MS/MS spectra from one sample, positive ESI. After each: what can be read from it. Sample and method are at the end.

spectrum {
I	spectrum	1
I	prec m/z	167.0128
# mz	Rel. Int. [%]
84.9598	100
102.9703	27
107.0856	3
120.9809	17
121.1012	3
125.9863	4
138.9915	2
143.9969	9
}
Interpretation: Reads as inorganic or metal-containing ion. (p = 0.80). It comes off at 9.0 min.

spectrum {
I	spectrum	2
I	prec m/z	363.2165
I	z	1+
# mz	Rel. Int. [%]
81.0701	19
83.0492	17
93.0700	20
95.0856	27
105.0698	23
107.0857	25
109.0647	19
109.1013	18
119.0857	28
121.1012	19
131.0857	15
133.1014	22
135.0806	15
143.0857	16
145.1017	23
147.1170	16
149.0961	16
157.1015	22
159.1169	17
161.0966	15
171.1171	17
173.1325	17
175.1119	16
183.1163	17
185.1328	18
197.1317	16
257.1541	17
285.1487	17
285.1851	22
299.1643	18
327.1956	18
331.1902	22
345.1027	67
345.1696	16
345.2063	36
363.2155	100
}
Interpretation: Likely formula C21H30O5 ([M+H]+, ion C21H31O5+). (p = 0.83). It comes off at 9.0 min.
Annotated peaks: 363.2155: C21H31O5+ precursor | 345.2063: C21H29O4+ (loss of H2O) | 331.1902: C20H27O4+ (loss of CH4O) | 327.1956: C21H27O3+ (loss of 2 H2O) | 299.1643: C19H23O3+ (loss of C2H8O2) | 285.1851: C19H25O2+ (loss of C2H6O3) | 285.1487: C18H21O3+ (loss of C3H10O2) | 257.1541: C17H21O2+ | 197.1317: C15H17+ | 185.1328: C14H17+ | 183.1163: C14H15+ | 175.1119: C12H15O+ | 173.1325: C13H17+ | 171.1171: C13H15+ | 161.0966: C11H13O+ | 159.1169: C12H15+ | 157.1015: C12H13+ | 149.0961: C10H13O+ | 147.1170: C11H15+ | 143.0857: C11H11+ | 135.0806: C9H11O+ | 131.0857: C10H11+ | 119.0857: C9H11+ | 109.1013: C8H13+ | 109.0647: C7H9O+ | 107.0857: C8H11+ | 105.0698: C8H9+ | 95.0856: C7H11+ | 93.0700: C7H9+ | 83.0492: C5H7O+ | 81.0701: C6H9+

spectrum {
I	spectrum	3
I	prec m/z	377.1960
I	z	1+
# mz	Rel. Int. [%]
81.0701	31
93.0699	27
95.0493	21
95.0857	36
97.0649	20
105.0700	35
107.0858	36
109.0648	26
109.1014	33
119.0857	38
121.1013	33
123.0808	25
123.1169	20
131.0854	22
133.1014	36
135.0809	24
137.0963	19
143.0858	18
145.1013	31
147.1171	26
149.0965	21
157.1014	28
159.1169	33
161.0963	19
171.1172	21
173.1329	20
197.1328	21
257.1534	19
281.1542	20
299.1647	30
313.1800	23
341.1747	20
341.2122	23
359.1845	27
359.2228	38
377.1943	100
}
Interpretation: Likely formula C21H28O6 ([M+H]+, ion C21H29O6+). (p = 0.85). It comes off at 9.1 min.
Annotated peaks: 377.1943: C21H29O6+ precursor | 359.1845: C21H27O5+ (loss of H2O) | 341.1747: C21H25O4+ (loss of 2 H2O) | 313.1800: C20H25O3+ (loss of CH2O2 + H2O) | 299.1647: C19H23O3+ (loss of C2H6O3) | 281.1542: C19H21O2+ (loss of C2H8O4) | 257.1534: C17H21O2+ | 197.1328: C15H17+ | 173.1329: C13H17+ | 171.1172: C13H15+ | 161.0963: C11H13O+ | 159.1169: C12H15+ | 157.1014: C12H13+ | 149.0965: C10H13O+ | 147.1171: C11H15+ | 143.0858: C11H11+ | 137.0963: C9H13O+ | 135.0809: C9H11O+ | 131.0854: C10H11+ | 123.1169: C9H15+ | 123.0808: C8H11O+ | 119.0857: C9H11+ | 109.1014: C8H13+ | 109.0648: C7H9O+ | 107.0858: C8H11+ | 105.0700: C8H9+ | 97.0649: C6H9O+ | 95.0857: C7H11+ | 95.0493: C6H7O+ | 93.0699: C7H9+ | 81.0701: C6H9+

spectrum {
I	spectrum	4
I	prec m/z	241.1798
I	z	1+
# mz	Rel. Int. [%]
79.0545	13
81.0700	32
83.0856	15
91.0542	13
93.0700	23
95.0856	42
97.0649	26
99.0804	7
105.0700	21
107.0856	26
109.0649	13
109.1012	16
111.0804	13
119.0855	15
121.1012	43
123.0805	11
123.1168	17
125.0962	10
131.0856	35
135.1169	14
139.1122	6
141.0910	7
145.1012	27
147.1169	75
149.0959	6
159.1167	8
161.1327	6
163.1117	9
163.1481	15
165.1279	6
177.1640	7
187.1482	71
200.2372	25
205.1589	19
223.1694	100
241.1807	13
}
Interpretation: Tentatively the lipid FA 14:2;O (C14H24O3, [M+H]+). (p = 0.51). It comes off at 9.1 min.
Annotated peaks: 241.1807: C14H25O3+ precursor | 223.1694: C14H23O2+ (loss of H2O) | 205.1589: C14H21O+ (loss of 2 H2O) | 187.1482: C14H19+ (loss of 3 H2O) | 177.1640: C13H21+ (loss of CH2O2 + H2O) | 165.1279: C11H17O+ (loss of C3H8O2) | 163.1481: C12H19+ (loss of C2H6O3) | 163.1117: C11H15O+ (loss of C3H10O2) | 161.1327: C12H17+ (loss of C2H8O3) | 159.1167: C12H15+ (loss of C2H10O3) | 147.1169: C11H15+ (loss of C3H10O3) | 141.0910: C8H13O2+ | 139.1122: C9H15O+ | 135.1169: C10H15+ | 131.0856: C10H11+ | 125.0962: C8H13O+ | 123.1168: C9H15+ | 123.0805: C8H11O+ | 119.0855: C9H11+ | 111.0804: C7H11O+ | 109.1012: C8H13+ | 109.0649: C7H9O+ | 107.0856: C8H11+ | 105.0700: C8H9+ | 99.0804: C6H11O+ | 97.0649: C6H9O+ | 95.0856: C7H11+ | 93.0700: C7H9+ | 91.0542: C7H7+ | 83.0856: C6H11+ | 81.0700: C6H9+ | 79.0545: C6H7+

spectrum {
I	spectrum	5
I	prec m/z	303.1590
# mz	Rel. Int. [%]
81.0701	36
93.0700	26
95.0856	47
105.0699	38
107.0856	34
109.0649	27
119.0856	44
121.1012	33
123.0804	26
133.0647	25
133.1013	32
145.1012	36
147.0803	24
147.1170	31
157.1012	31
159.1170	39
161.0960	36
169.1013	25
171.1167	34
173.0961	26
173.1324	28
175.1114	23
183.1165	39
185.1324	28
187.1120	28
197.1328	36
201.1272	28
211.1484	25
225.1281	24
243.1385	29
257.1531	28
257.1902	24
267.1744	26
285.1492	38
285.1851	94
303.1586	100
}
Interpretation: Composition C18H23O4+; not identified further. This scan alone may not settle the call. (p = 0.95). It comes off at 9.2 min.
Annotated peaks: 303.1586: C18H23O4+ precursor | 285.1492: C18H21O3+ (loss of H2O) | 257.1531: C17H21O2+ (loss of CH2O2) | 243.1385: C16H19O2+ (loss of C2H4O2) | 225.1281: C16H17O+ (loss of C2H6O3) | 211.1484: C16H19+ (loss of C2H4O4) | 201.1272: C14H17O+ | 197.1328: C15H17+ | 187.1120: C13H15O+ | 185.1324: C14H17+ | 183.1165: C14H15+ | 175.1114: C12H15O+ | 173.1324: C13H17+ | 173.0961: C12H13O+ | 171.1167: C13H15+ | 169.1013: C13H13+ | 161.0960: C11H13O+ | 159.1170: C12H15+ | 157.1012: C12H13+ | 147.1170: C11H15+ | 147.0803: C10H11O+ | 133.0647: C9H9O+ | 123.0804: C8H11O+ | 119.0856: C9H11+ | 109.0649: C7H9O+ | 107.0856: C8H11+ | 105.0699: C8H9+ | 95.0856: C7H11+ | 93.0700: C7H9+ | 81.0701: C6H9+

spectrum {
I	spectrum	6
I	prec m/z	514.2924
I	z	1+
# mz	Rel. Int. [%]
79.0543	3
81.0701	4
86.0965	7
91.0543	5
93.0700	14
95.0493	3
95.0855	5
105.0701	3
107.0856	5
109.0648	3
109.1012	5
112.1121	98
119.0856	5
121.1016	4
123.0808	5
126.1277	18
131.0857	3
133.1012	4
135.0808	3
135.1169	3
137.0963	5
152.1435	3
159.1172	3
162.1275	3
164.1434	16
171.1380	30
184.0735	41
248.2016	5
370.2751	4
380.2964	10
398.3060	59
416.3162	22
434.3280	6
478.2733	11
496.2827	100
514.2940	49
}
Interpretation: Tentatively the lipid LPC 18:5 (C26H44NO7P, [M+H]+). This scan alone may not settle the call. (p = 0.62). It comes off at 9.3 min.
Annotated peaks: 514.2940: C26H45NO7P+ precursor | 496.2827: C26H43NO6P+ (loss of H2O) | 478.2733: C26H41NO5P+ (loss of 2 H2O) | 434.3280: C26H44NO4+ (loss of HPO3) | 416.3162: C26H42NO3+ (loss of H3PO4) | 370.2751: C24H36NO2+ | 248.2016: C16H26NO+ | 184.0735: C5H15NO4P+ | 171.1380: C10H19O2+ | 164.1434: C11H18N+ | 137.0963: C9H13O+ | 126.1277: C8H16N+ | 123.0808: C8H11O+ | 119.0856: C9H11+ | 112.1121: C7H14N+ | 109.1012: C8H13+ | 107.0856: C8H11+ | 95.0855: C7H11+ | 93.0700: C7H9+ | 91.0543: C7H7+ | 86.0965: C5H12N+

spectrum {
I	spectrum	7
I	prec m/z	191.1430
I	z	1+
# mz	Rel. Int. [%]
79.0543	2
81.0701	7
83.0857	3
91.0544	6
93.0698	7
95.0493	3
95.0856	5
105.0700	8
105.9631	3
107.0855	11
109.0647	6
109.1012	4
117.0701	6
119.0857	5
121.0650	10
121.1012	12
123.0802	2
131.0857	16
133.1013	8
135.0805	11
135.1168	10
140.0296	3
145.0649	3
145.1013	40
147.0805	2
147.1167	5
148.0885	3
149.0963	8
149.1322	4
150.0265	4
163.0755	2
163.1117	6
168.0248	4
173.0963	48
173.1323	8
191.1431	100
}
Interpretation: Composition C13H19O+; not identified further. (p = 1.00). It comes off at 9.3 min.
Annotated peaks: 191.1431: C13H19O+ precursor | 173.1323: C13H17+ (loss of H2O) | 163.1117: C11H15O+ (loss of C2H4) | 149.1322: C11H17+ (loss of C2H2O) | 149.0963: C10H13O+ (loss of C3H6) | 147.1167: C11H15+ (loss of C2H4O) | 147.0805: C10H11O+ (loss of C3H8) | 135.1168: C10H15+ (loss of C3H4O) | 135.0805: C9H11O+ (loss of C4H8) | 131.0857: C10H11+ (loss of C3H8O) | 123.0802: C8H11O+ (loss of C5H8) | 121.0650: C8H9O+ (loss of C5H10) | 119.0857: C9H11+ (loss of C4H8O) | 117.0701: C9H9+ (loss of C4H10O) | 109.1012: C8H13+ (loss of C5H6O) | 109.0647: C7H9O+ (loss of C6H10) | 107.0855: C8H11+ (loss of C5H8O) | 105.0700: C8H9+ (loss of C5H10O) | 95.0856: C7H11+ (loss of C6H8O) | 95.0493: C6H7O+ (loss of C7H12) | 93.0698: C7H9+ (loss of C6H10O) | 91.0544: C7H7+ | 83.0857: C6H11+ | 81.0701: C6H9+ | 79.0543: C6H7+

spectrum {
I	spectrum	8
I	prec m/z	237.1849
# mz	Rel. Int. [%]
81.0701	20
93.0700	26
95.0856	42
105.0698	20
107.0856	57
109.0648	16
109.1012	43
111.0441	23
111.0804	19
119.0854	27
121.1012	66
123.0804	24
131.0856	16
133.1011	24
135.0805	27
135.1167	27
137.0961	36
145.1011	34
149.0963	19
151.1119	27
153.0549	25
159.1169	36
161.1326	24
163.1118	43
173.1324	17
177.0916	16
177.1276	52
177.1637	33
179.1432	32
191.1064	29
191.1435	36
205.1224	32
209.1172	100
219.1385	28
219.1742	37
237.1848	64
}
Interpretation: Composition C15H25O2+; not identified further. Likely class: Prenol lipids. (p = 1.00). It comes off at 9.3 min.
Annotated peaks: 237.1848: C15H25O2+ precursor | 219.1742: C15H23O+ (loss of H2O) | 191.1435: C13H19O+ (loss of C2H6O) | 179.1432: C12H19O+ (loss of C3H6O) | 177.1637: C13H21+ (loss of C2H4O2) | 177.1276: C12H17O+ (loss of C3H8O) | 173.1324: C13H17+ (loss of C2H8O2) | 163.1118: C11H15O+ (loss of C4H10O) | 161.1326: C12H17+ (loss of C3H8O2) | 159.1169: C12H15+ (loss of C3H10O2) | 151.1119: C10H15O+ (loss of C5H10O) | 149.0963: C10H13O+ (loss of C5H12O) | 137.0961: C9H13O+ | 135.1167: C10H15+ | 135.0805: C9H11O+ | 123.0804: C8H11O+ | 119.0854: C9H11+ | 111.0804: C7H11O+ | 111.0441: C6H7O2+ | 109.1012: C8H13+ | 109.0648: C7H9O+ | 107.0856: C8H11+ | 105.0698: C8H9+ | 95.0856: C7H11+ | 93.0700: C7H9+ | 81.0701: C6H9+

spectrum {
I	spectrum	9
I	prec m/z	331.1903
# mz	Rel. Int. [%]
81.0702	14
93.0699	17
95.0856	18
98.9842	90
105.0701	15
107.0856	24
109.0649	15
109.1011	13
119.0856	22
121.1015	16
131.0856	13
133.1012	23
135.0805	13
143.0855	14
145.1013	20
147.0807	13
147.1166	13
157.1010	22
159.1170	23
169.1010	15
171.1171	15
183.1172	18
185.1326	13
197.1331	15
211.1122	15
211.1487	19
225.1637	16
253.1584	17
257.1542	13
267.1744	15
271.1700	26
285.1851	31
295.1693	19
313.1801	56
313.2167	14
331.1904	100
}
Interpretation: Composition C20H27O4+; not identified further. (p = 1.00). It comes off at 9.3 min.
Annotated peaks: 331.1904: C20H27O4+ precursor | 313.1801: C20H25O3+ (loss of H2O) | 295.1693: C20H23O2+ (loss of 2 H2O) | 285.1851: C19H25O2+ (loss of CH2O2) | 271.1700: C18H23O2+ (loss of C2H4O2) | 267.1744: C19H23O+ (loss of CH2O2 + H2O) | 257.1542: C17H21O2+ (loss of C3H6O2) | 253.1584: C18H21O+ (loss of C2H6O3) | 225.1637: C17H21+ | 211.1487: C16H19+ | 211.1122: C15H15O+ | 197.1331: C15H17+ | 185.1326: C14H17+ | 183.1172: C14H15+ | 171.1171: C13H15+ | 169.1010: C13H13+ | 159.1170: C12H15+ | 157.1010: C12H13+ | 147.1166: C11H15+ | 147.0807: C10H11O+ | 143.0855: C11H11+ | 135.0805: C9H11O+ | 131.0856: C10H11+ | 119.0856: C9H11+ | 109.1011: C8H13+ | 109.0649: C7H9O+ | 107.0856: C8H11+ | 105.0701: C8H9+ | 95.0856: C7H11+ | 93.0699: C7H9+ | 81.0702: C6H9+

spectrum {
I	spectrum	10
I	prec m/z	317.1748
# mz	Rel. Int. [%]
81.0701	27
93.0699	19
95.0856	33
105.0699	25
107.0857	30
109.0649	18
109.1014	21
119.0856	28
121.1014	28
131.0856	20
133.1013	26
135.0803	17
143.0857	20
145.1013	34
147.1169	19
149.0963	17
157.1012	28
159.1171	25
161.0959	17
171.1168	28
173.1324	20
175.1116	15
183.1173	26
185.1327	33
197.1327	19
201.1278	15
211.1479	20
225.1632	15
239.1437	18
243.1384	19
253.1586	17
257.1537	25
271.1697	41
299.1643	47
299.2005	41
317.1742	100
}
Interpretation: Likely formula C19H24O4 ([M+H]+, ion C19H25O4+). (p = 0.73). It comes off at 9.4 min.
Annotated peaks: 317.1742: C19H25O4+ precursor | 299.1643: C19H23O3+ (loss of H2O) | 271.1697: C18H23O2+ (loss of CH2O2) | 257.1537: C17H21O2+ (loss of C2H4O2) | 253.1586: C18H21O+ (loss of CH2O2 + H2O) | 243.1384: C16H19O2+ (loss of C3H6O2) | 239.1437: C17H19O+ (loss of C2H6O3) | 225.1632: C17H21+ (loss of C2H4O4) | 211.1479: C16H19+ | 201.1278: C14H17O+ | 197.1327: C15H17+ | 185.1327: C14H17+ | 183.1173: C14H15+ | 175.1116: C12H15O+ | 173.1324: C13H17+ | 171.1168: C13H15+ | 161.0959: C11H13O+ | 159.1171: C12H15+ | 157.1012: C12H13+ | 149.0963: C10H13O+ | 147.1169: C11H15+ | 143.0857: C11H11+ | 135.0803: C9H11O+ | 131.0856: C10H11+ | 119.0856: C9H11+ | 109.1014: C8H13+ | 109.0649: C7H9O+ | 107.0857: C8H11+ | 105.0699: C8H9+ | 95.0856: C7H11+ | 93.0699: C7H9+ | 81.0701: C6H9+

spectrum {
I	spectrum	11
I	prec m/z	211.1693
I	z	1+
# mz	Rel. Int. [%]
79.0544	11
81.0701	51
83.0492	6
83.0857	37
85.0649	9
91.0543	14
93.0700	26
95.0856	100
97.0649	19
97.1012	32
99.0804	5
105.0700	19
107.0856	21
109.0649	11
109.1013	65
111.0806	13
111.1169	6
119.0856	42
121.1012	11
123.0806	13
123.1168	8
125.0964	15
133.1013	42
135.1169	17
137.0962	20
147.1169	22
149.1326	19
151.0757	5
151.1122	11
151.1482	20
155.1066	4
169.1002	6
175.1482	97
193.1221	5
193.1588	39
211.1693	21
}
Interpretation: Likely the lipid FA 13:1;O (C13H24O3, [M+H-H2O]+). (p = 0.72). It comes off at 9.4 min.
Annotated peaks: 211.1693: C13H23O2+ precursor | 193.1588: C13H21O+ (loss of H2O) | 175.1482: C13H19+ (loss of 2 H2O) | 155.1066: C9H15O2+ (loss of C4H8) | 151.1482: C11H19+ (loss of C2H4O2) | 151.1122: C10H15O+ (loss of C3H8O) | 149.1326: C11H17+ (loss of C2H6O2) | 147.1169: C11H15+ (loss of C2H8O2) | 137.0962: C9H13O+ (loss of C4H10O) | 135.1169: C10H15+ (loss of C3H8O2) | 125.0964: C8H13O+ (loss of C5H10O) | 123.1168: C9H15+ (loss of C4H8O2) | 123.0806: C8H11O+ (loss of C5H12O) | 111.1169: C8H15+ | 111.0806: C7H11O+ | 109.1013: C8H13+ | 109.0649: C7H9O+ | 107.0856: C8H11+ | 105.0700: C8H9+ | 99.0804: C6H11O+ | 97.1012: C7H13+ | 97.0649: C6H9O+ | 95.0856: C7H11+ | 93.0700: C7H9+ | 91.0543: C7H7+ | 85.0649: C5H9O+ | 83.0857: C6H11+ | 83.0492: C5H7O+ | 81.0701: C6H9+ | 79.0544: C6H7+

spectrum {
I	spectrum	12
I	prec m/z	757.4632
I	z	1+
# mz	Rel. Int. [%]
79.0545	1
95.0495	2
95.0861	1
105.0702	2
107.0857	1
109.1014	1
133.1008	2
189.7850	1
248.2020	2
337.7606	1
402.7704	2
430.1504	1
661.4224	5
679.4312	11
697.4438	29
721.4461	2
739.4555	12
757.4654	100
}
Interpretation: Likely formula C42H64N2O10 ([M+H]+, ion C42H65N2O10+). (p = 0.72). It comes off at 9.4 min.
Annotated peaks: 757.4654: C42H65N2O10+ precursor | 739.4555: C42H63N2O9+ (loss of H2O) | 697.4438: C40H61N2O8+ (loss of C2H4O2) | 679.4312: C40H59N2O7+ (loss of C2H6O3) | 661.4224: C40H57N2O6+ (loss of C2H8O4) | 430.1504: C22H24NO8+ | 248.2020: C16H26NO+ | 109.1014: C8H13+ | 107.0857: C8H11+ | 105.0702: C8H9+ | 95.0861: C7H11+ | 95.0495: C6H7O+ | 79.0545: C6H7+
Possible structures for C42H64N2O10 [M+H]+ (probability): 0.05 CNCCNCC1(O)C2OC(=O)C=C2C2C(CC3(O)C2(C)CCC2C3(O)CC3CC(C(C)C4CCCC4)CCC4C(O)CCC2(C=O)C34OC(C)=O)C1O (in silico) | 0.03 CNCCNCC1(O)C2OC(=O)C=C2C2C(CC3(OC(C)=O)C2(C)CCC2C3(O)CC3CC(C(C)C4CCCC4)CCC4C(O)CCC2(C=O)C34O)C1O (in silico) | 0.03 CNCCNCC1(O)C2OC(=O)C=C2C2C(CC3(O)C2(C)CCC2C3(O)CC3CC(C(C)C4CCCC4)CCC4C(OC(C)=O)CCC2(C=O)C34O)C1O (in silico) | 0.89 something else

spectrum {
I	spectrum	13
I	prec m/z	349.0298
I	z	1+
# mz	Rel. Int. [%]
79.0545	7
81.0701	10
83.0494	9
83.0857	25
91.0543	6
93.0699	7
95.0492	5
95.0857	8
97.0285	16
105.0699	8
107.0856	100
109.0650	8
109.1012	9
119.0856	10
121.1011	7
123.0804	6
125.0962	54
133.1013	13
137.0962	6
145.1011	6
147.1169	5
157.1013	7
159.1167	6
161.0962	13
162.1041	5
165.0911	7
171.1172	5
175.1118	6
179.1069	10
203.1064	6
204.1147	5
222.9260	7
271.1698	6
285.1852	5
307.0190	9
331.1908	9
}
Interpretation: Candidate ion formulas, none certain: C14H14BrN4O2+ (score 0.69, explains 92%). Top candidate: [M+H]+ of C14H13BrN4O2. If C14H14BrN4O2+: assigned ions: 307.0190 C12H12BrN4O+, 165.0911 C10H13O2+, 161.0962 C11H13O+, 157.1013 C12H13+, 123.0804 C8H11O+, 119.0856 C9H11+, 109.0650 C7H9O+, 107.0856 C8H11+, 105.0699 C8H9+, 97.0285 C5H5O2+, 95.0857 C7H11+, 95.0492 C6H7O+, 93.0699 C7H9+, 91.0543 C7H7+, 83.0857 C6H11+, 83.0494 C5H7O+, 81.0701 C6H9+, 79.0545 C6H7+. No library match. It comes off at 9.5 min.

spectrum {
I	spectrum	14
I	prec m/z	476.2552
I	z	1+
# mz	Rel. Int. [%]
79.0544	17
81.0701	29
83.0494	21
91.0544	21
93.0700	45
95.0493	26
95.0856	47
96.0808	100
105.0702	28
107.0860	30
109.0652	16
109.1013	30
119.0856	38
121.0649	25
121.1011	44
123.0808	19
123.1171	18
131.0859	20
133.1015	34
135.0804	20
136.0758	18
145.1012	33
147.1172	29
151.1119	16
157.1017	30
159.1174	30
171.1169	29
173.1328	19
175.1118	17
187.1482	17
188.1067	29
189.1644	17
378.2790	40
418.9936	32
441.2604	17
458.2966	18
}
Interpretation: Losses from the precursor: H3PO4 to 378.2790. Low-mass fragments fit 173.1328 C13H17+, 171.1169 C13H15+, 159.1174 C12H15+, 157.1017 C12H13+, 151.1119 C10H15O+, 147.1172 C11H15+, 136.0758 C8H10NO+, 135.0804 C9H11O+, 131.0859 C10H11+, 123.1171 C9H15+, 123.0808 C8H11O+, 121.0649 C8H9O+, 119.0856 C9H11+, 109.1013 C8H13+, 109.0652 C7H9O+, 107.0860 C8H11+, 105.0702 C8H9+, 96.0808 C6H10N+, 95.0856 C7H11+, 95.0493 C6H7O+, 93.0700 C7H9+, 91.0544 C7H7+, 83.0494 C5H7O+, 81.0701 C6H9+, 79.0544 C6H7+. Possible markers: 136.0758 (tyrosine immonium), 91.0544 (benzyl or tropylium). No confident formula. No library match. It comes off at 9.5 min.

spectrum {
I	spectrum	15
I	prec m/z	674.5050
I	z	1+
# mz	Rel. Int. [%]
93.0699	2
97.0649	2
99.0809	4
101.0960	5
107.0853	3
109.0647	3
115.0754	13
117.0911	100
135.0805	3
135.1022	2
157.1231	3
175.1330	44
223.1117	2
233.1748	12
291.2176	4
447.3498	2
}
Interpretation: [M+NH4]+ of C33H68O12, probably PPG (11), CC(O)COC(C)COC(C)COC(C)COC(C)COC(C)COC(C)COC(C)COC(C)COC(C)COC(C)CO. Likely class: Organooxygen compounds. (p = 0.71). It comes off at 9.6 min.
Annotated peaks: 233.1748: C12H25O4+ | 175.1330: C9H19O3+ | 117.0911: C6H13O2+ | 115.0754: C6H11O2+ | 101.0960: C6H13O+ | 99.0809: C6H11O+
Possible structures for C33H68O12 [M+NH4]+ (probability): 0.71 PPG (11), CC(O)COC(C)COC(C)COC(C)COC(C)COC(C)COC(C)COC(C)COC(C)COC(C)COC(C)CO | 0.29 something else

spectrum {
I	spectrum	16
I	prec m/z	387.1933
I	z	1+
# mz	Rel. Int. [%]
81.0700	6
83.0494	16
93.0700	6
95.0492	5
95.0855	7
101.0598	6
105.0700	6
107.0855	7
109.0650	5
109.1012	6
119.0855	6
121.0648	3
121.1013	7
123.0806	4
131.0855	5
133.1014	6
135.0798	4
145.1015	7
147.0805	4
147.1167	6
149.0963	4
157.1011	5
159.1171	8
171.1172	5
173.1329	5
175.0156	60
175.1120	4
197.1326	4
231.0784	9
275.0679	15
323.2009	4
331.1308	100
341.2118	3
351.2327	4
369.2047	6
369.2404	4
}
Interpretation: Ion formula probably C21H27N2O5+. This scan alone may not settle the call. It comes off at 9.6 min.

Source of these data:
Source given for the study: environmental samples
Acquired on: Q Exactive
Preparation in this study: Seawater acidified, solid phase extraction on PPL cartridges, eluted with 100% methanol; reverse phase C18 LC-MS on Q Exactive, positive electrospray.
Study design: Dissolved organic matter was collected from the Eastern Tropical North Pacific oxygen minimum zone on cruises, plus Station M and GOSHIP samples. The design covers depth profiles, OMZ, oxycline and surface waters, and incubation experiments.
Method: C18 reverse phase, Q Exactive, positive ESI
Extract: solid phase extraction (PPL), methanol
Material: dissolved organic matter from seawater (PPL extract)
Dataset: Lab ETNP 2017 and 2018
Accession: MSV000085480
